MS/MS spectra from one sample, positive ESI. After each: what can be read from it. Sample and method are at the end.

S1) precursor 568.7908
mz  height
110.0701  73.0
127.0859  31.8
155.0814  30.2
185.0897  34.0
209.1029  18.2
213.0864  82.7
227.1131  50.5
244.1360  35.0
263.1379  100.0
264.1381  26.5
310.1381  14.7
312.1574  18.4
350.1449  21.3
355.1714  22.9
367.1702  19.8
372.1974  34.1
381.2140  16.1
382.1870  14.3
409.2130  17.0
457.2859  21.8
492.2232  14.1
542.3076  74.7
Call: By mass alone: 127.0859 C6H11N2O+, 110.0701 C5H8N3+. Possible markers: 110.0701 (histidine immonium). No formula scored well. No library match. Observed at 215 s.

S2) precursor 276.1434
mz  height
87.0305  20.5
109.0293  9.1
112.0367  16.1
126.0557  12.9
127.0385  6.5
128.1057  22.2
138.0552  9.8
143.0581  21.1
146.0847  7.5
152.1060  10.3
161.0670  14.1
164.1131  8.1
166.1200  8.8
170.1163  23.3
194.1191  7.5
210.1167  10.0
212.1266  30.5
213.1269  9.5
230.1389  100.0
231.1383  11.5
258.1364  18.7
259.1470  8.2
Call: Ion C12H22NO6+, likely [M+H]+ of C12H21NO6; structure open. Observed at 22 s.

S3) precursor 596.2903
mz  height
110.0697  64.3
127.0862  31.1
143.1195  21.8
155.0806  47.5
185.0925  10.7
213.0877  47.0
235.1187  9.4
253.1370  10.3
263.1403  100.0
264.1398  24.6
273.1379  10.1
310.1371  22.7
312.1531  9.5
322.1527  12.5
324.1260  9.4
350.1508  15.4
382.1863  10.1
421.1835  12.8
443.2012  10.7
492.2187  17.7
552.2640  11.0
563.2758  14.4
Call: By mass alone: 155.0806 C7H11N2O2+. No formula scored well. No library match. Observed at 210 s.

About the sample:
Organism: Homo sapiens
Acquired on: maXis
Run details: material: plasma
Data set: S aureus infection biomarkers
Keywords: GNPS, Metabolomics, plasma, human
Repository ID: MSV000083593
